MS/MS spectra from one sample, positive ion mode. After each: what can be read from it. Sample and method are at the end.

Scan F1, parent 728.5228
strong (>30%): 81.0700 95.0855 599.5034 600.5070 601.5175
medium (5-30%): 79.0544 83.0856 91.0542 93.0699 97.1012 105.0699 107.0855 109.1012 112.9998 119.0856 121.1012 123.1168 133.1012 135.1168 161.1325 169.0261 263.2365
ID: Tentative composition C40H75NO8P+. RT 353 s.
Fragment ions: 601.5175: C39H69O4+ loss of CH6NO4P | 599.5034: C39H67O4+ loss of CH8NO4P | 263.2365: C18H31O+ | 169.0261: C4H10O5P+ | 161.1325: C12H17+ | 135.1168: C10H15+ | 133.1012: C10H13+ | 123.1168: C9H15+ | 121.1012: C9H13+ | 119.0856: C9H11+ | 112.9998: CH6O4P+ | 109.1012: C8H13+ | 107.0855: C8H11+ | 105.0699: C8H9+ | 97.1012: C7H13+ | 95.0855: C7H11+ | 93.0699: C7H9+ | 91.0542: C7H7+ | 83.0856: C6H11+ | 81.0700: C6H9+ | 79.0544: C6H7+

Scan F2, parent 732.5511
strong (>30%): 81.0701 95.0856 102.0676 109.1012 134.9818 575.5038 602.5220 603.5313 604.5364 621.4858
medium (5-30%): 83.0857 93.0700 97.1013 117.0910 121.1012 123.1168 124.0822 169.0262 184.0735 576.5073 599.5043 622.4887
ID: Tentative composition C40H79NO8P+. RT 354 s.
Fragment ions: 621.4858: C34H70O7P+ loss of C6H9NO | 599.5043: C39H67O4+ loss of CH12NO4P | 575.5038: C37H67O4+ loss of C3H12NO4P | 184.0735: C5H15NO4P+ | 169.0262: C4H10O5P+ | 123.1168: C9H15+ | 121.1012: C9H13+ | 117.0910: C6H13O2+ | 109.1012: C8H13+ | 97.1013: C7H13+ | 95.0856: C7H11+ | 93.0700: C7H9+ | 83.0857: C6H11+ | 81.0701: C6H9+

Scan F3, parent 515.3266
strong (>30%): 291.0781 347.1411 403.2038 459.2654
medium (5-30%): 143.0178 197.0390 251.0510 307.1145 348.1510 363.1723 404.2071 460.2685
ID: Ion C31H48O4P+, likely [M+H]+ of C31H47O4P; structure open. RT 354 s.
Fragment ions: 459.2654: C27H40O4P+ loss of C4H8 | 403.2038: C23H32O4P+ loss of C8H16 | 363.1723: C20H28O4P+ loss of C11H20 | 347.1411: C19H24O4P+ loss of C12H24 | 291.0781: C15H16O4P+
Possible structures for C31H47O4P [M+H]+ (probability): CC(=O)CP(=O)(Oc1ccc(C(C)(C)C)cc1C(C)(C)C)Oc1ccc(C(C)(C)C)cc1C(C)(C)C (in silico), p=6% | CC(C)(C)c1cc2c(c(C(C)(C)C)c1)OP(=O)(O)Oc1c(cc(C(C)(C)C)cc1C(C)(C)C)CCC2, p=6% | something else, p=88%

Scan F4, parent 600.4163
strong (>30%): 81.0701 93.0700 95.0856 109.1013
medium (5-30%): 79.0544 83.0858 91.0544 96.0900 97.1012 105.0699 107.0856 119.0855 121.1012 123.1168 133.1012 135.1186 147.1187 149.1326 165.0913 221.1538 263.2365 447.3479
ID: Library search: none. No formula scored well. By mass alone: 149.1326 C11H17+, 133.1012 C10H13+, 123.1168 C9H15+, 121.1012 C9H13+, 119.0855 C9H11+, 109.1013 C8H13+, 107.0856 C8H11+, 105.0699 C8H9+, 97.1012 C7H13+, 95.0856 C7H11+, 93.0700 C7H9+, 91.0544 C7H7+, 83.0858 C6H11+, 81.0701 C6H9+, 79.0544 C6H7+. RT 354 s.

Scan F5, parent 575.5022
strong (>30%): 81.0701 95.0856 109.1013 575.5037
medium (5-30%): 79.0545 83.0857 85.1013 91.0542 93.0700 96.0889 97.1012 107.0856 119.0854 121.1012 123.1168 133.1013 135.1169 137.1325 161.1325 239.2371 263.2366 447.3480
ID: Tentative composition C37H67O4+. RT 355 s.
Fragment ions: 575.5037: C37H67O4+ (precursor) | 447.3480: C28H47O4+ loss of C9H20 | 263.2366: C18H31O+ | 239.2371: C16H31O+ | 161.1325: C12H17+ | 137.1325: C10H17+ | 135.1169: C10H15+ | 133.1013: C10H13+ | 123.1168: C9H15+ | 121.1012: C9H13+ | 119.0854: C9H11+ | 109.1013: C8H13+ | 107.0856: C8H11+ | 97.1012: C7H13+ | 95.0856: C7H11+ | 93.0700: C7H9+ | 91.0542: C7H7+ | 85.1013: C6H13+ | 83.0857: C6H11+ | 81.0701: C6H9+ | 79.0545: C6H7+

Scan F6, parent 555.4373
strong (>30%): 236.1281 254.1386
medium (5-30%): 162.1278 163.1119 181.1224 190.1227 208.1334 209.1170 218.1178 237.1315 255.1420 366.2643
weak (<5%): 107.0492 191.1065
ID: Tentative composition C31H59N2O6+. RT 355 s.
Fragment ions: 366.2643: C21H36NO4+ loss of C10H23NO2 | 254.1386: C13H20NO4+ | 236.1281: C13H18NO3+ | 218.1178: C13H16NO2+ | 209.1170: C12H17O3+ | 208.1334: C12H18NO2+ | 191.1065: C12H15O2+ | 190.1227: C12H16NO+ | 181.1224: C11H17O2+ | 163.1119: C11H15O+ | 162.1278: C11H16N+ | 107.0492: C7H7O+

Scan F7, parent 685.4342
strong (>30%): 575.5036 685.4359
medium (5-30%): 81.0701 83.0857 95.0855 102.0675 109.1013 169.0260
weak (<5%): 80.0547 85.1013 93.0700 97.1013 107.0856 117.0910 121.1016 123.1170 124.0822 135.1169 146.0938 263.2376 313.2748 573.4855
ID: Tentative composition C42H63NaO4P+. This ion alone may not settle the call. RT 356 s.

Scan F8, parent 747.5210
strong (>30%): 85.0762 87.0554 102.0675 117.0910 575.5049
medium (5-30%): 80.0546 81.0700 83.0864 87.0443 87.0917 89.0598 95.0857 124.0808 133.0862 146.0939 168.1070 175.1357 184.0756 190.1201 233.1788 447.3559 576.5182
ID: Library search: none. No formula scored well. By mass alone: 133.0862 C6H13O3+, 117.0910 C6H13O2+, 95.0857 C7H11+, 89.0598 C4H9O2+, 87.0917 C4H11N2+, 87.0554 C3H7N2O+, 87.0443 C4H7O2+, 85.0762 C4H9N2+, 81.0700 C6H9+. RT 356 s.

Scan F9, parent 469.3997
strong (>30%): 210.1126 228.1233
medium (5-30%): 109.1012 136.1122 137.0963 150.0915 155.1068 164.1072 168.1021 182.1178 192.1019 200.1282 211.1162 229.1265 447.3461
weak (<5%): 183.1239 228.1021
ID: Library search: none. Formula candidates: C27H53N2O4+ 0.47. By mass alone: 164.1072 C10H14NO+, 155.1068 C9H15O2+, 150.0915 C9H12NO+, 137.0963 C9H13O+, 136.1122 C9H14N+, 109.1012 C8H13+. RT 358 s.

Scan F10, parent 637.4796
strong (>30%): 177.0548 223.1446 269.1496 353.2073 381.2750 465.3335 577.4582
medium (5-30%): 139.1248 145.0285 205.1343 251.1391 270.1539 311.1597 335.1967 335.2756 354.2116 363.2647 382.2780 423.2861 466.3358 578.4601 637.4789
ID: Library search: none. No formula scored well. Precursor loses C2H4O2 to 577.4582. RT 358 s.

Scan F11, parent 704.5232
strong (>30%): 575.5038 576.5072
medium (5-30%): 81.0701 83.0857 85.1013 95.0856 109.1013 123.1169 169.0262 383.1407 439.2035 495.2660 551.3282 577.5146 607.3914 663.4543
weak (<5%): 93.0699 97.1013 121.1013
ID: Ion C38H75NO8P+, likely [M+NH4]+ of C38H71O8P; structure open. Class: Glycerophospholipids. RT 359 s.
Fragment ions: 575.5038: C37H67O4+ loss of CH8NO4P | 169.0262: C4H10O5P+ | 123.1169: C9H15+ | 121.1013: C9H13+ | 109.1013: C8H13+ | 97.1013: C7H13+ | 95.0856: C7H11+ | 93.0699: C7H9+ | 85.1013: C6H13+ | 83.0857: C6H11+ | 81.0701: C6H9+
Possible structures for C38H71O8P [M+NH4]+ (probability): CCCCCC=CCC=CCCCCCCCC(=O)OC(COC(=O)CCCCCCCCCCCCCCC)COP(=O)(O)OC, p=30% | CCCCCC=CCC=CCCCCCCCC(=O)OCC(COP(=O)(O)OC)OC(=O)CCCCCCCCCCCCCCC (in silico), p=4% | something else, p=66%

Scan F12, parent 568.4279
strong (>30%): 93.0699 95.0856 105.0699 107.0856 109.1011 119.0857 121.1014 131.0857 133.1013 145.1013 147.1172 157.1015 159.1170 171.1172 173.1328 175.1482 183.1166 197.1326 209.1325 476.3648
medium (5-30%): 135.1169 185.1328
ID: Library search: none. Formula candidates: C36H59NO2P+ 0.15. By mass alone: 173.1328 C13H17+, 171.1172 C13H15+, 159.1170 C12H15+, 157.1015 C12H13+, 147.1172 C11H15+, 145.1013 C11H13+, 135.1169 C10H15+, 133.1013 C10H13+, 131.0857 C10H11+, 121.1014 C9H13+, 119.0857 C9H11+, 109.1011 C8H13+, 107.0856 C8H11+, 105.0699 C8H9+, 95.0856 C7H11+, 93.0699 C7H9+. RT 360 s.

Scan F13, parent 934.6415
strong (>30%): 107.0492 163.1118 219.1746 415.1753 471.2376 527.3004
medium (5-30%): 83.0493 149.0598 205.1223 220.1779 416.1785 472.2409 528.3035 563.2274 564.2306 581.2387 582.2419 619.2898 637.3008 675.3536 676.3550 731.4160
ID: Likely CC(C)(C)c1cc(CCC(=O)OCC(CO)(COC(=O)CCc2cc(C(C)(C)C)c(O)c(C(C)(C)C)c2)COC(=O)CCc2cc(C(C)(C)C)c(O)c(C(C)(C)C)c2)cc(C(C)(C)C)c1O (C56H84O10, [M+NH4]+). RT 361 s.
Fragment ions: 637.3008: C36H45O10+ | 581.2387: C32H37O10+ | 527.3004: C31H43O7+ | 471.2376: C27H35O7+ | 415.1753: C23H27O7+ | 219.1746: C15H23O+ (*Cc1cc(C(C)(C)C)c(O)c(C(C)(C)C)c1) | 205.1223: C13H17O2+ | 163.1118: C11H15O+ | 149.0598: C9H9O2+ | 107.0492: C7H7O+ hydroxybenzyl | 83.0493: C5H7O+
Possible structures for C56H84O10 [M+NH4]+ (probability): CC(C)(C)c1cc(CCC(=O)OCC(CO)(COC(=O)CCc2cc(C(C)(C)C)c(O)c(C(C)(C)C)c2)COC(=O)CCc2cc(C(C)(C)C)c(O)c(C(C)(C)C)c2)cc(C(C)(C)C)c1O, p=75% | something else, p=25%

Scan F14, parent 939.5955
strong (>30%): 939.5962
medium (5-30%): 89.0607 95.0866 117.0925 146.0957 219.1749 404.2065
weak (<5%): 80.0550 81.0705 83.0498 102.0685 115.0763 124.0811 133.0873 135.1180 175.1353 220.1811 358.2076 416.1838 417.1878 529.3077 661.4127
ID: [M+Na]+ of C56H84O10; best candidate, uncertain: CC(C)(C)c1cc(CCC(=O)OCC(CO)(COC(=O)CCc2cc(C(C)(C)C)c(O)c(C(C)(C)C)c2)COC(=O)CCc2cc(C(C)(C)C)c(O)c(C(C)(C)C)c2)cc(C(C)(C)C)c1O. This scan alone may not settle the call. RT 361 s.
Fragment ions: 939.5962: C56H84NaO10+ (precursor) | 661.4127: C41H57O7+ | 529.3077: C36H42NaO2+ | 417.1878: C21H30NaO7+ | 219.1749: C15H23O+ | 115.0763: C6H11O2+ | 95.0866: C7H11+ | 83.0498: C5H7O+ | 81.0705: C6H9+
Possible structures for C56H84O10 [M+Na]+ (probability): CC(C)(C)c1cc(CCC(=O)OCC(CO)(COC(=O)CCc2cc(C(C)(C)C)c(O)c(C(C)(C)C)c2)COC(=O)CCc2cc(C(C)(C)C)c(O)c(C(C)(C)C)c2)cc(C(C)(C)C)c1O, p=62% | something else, p=38%

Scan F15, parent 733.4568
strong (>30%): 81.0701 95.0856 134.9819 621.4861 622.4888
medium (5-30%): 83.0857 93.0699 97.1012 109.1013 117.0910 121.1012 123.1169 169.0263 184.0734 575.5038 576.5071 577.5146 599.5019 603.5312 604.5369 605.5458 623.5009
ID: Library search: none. No formula scored well. By mass alone: 123.1169 C9H15+, 121.1012 C9H13+, 117.0910 C6H13O2+, 109.1013 C8H13+, 97.1012 C7H13+, 95.0856 C7H11+, 93.0699 C7H9+, 83.0857 C6H11+, 81.0701 C6H9+. RT 362 s.

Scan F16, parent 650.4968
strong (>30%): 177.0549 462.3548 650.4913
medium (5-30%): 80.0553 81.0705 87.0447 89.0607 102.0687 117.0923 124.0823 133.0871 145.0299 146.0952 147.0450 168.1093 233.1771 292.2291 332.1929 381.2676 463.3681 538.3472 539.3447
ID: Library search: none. No formula scored well. By mass alone: 87.0447 C4H7O2+, 81.0705 C6H9+. RT 362 s.

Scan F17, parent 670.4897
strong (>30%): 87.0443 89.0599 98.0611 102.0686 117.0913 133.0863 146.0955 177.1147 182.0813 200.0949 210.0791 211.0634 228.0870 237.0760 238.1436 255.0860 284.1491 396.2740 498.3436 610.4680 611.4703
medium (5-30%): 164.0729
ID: Tentative composition C37H68NO9+. This ion alone may not settle the call. RT 362 s.
Fragment ions: 610.4680: C35H64NO7+ loss of C2H4O2 | 498.3436: C27H48NO7+ loss of C10H20O2 | 396.2740: C22H38NO5+ | 284.1491: C14H22NO5+ | 255.0860: C12H15O6+ | 238.1436: C13H20NO3+ | 237.0760: C12H13O5+ | 228.0870: C10H14NO5+ | 211.0634: C13H9NO2+• | 182.0813: C9H12NO3+ | 146.0955: C10H12N+ | 117.0913: C6H13O2+ | 98.0611: C5H8NO+ | 87.0443: C4H7O2+

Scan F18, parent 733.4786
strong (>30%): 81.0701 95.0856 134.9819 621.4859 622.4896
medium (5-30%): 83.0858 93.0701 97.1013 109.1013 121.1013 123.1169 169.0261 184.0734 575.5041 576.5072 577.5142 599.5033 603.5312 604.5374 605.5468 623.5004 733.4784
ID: Tentatively CCCCCC=CCC=CCCCCCCCC(=O)OCC(COP(=O)(O)OC)OC(=O)CCCCCCCC=CCC=CCCCCC or a related isomer (C40H71O8P, [M+Na]+). This scan alone may not settle the call. RT 363 s.
Fragment ions: 733.4784: C40H71NaO8P+ (precursor) | 623.5004: C39H68NaO4+ loss of CH3O4P | 184.0734: C9H12O4+• | 134.9819: CH5NaO4P+ | 123.1169: C9H15+ | 121.1013: C9H13+ | 109.1013: C8H13+ | 97.1013: C7H13+ | 95.0856: C7H11+ | 93.0701: C7H9+ | 83.0858: C6H11+ | 81.0701: C6H9+
Possible structures for C40H71O8P [M+Na]+ (probability): CCCCCC=CCC=CCCCCCCCC(=O)OCC(COP(=O)(O)OC)OC(=O)CCCCCCCC=CCC=CCCCCC, p=58% | CCC=CCC=CCC=CCCCCCCCCCC(=O)OC(COC(=O)CCCCCCCC=CCCCCCC)COP(=O)(O)OC, p=3% | something else, p=39%

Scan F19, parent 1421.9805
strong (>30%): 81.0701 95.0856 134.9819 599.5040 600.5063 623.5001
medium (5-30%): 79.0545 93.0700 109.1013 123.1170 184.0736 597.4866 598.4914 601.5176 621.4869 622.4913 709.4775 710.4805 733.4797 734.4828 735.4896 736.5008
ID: Tentative composition C80H143O16P2+. This ion alone may not settle the call. Some main peaks are unassigned, so the spectrum may be mixed. RT 364 s.

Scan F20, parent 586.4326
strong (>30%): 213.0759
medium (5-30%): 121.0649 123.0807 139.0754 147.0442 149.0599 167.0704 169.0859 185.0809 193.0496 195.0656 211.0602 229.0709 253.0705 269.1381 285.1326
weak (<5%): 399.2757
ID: Tentative composition C32H60NO8+. RT 364 s.
Fragment ions: 399.2757: C22H39O6+ loss of C10H21NO2 | 285.1326: C14H21O6+ | 269.1381: C14H21O5+ | 253.0705: C12H13O6+ | 229.0709: C10H13O6+ | 213.0759: C10H13O5+ | 211.0602: C10H11O5+ | 195.0656: C10H11O4+ | 193.0496: C10H9O4+ | 185.0809: C9H13O4+ | 169.0859: C9H13O3+ | 167.0704: C9H11O3+ | 149.0599: C9H9O2+ | 147.0442: C9H7O2+ | 139.0754: C8H11O2+ | 123.0807: C8H11O+ | 121.0649: C8H9O+

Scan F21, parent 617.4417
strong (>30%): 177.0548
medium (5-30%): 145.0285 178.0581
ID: Tentatively COc1cc(C=CC(=O)OCC2COC(=O)CCCCCCCCCCCCCCCCCCCCCCCO2)ccc1O or a related isomer (C37H60O7, [M+H]+). RT 365 s.
Fragment ions: 177.0548: C10H9O3+ | 145.0285: C9H5O2+
Possible structures (probability): COc1cc(C=CC(=O)OCC2COC(=O)CCCCCCCCCCCCCCCCCCCCCCCO2)ccc1O as [M+H]+, p=32% | COc1cc(C=CC(=O)OCCCCCCCCCCCCCCCCCCCCCCCC(=O)OCC(O)CO)ccc1O as [M+H-H2O]+, p=9% | something else, p=59%

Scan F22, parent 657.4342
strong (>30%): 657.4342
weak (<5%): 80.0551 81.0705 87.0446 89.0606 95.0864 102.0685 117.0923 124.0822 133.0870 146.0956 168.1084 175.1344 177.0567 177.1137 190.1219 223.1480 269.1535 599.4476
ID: Tentative composition C37H62NaO8+. This ion alone may not settle the call. RT 365 s.

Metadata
Sample origin: Zea mays
Instrument: Q-Exactive
Preparation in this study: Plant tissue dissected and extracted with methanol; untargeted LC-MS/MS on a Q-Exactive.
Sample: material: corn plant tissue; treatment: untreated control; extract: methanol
Data set: Corn-Bacillus Interaction V
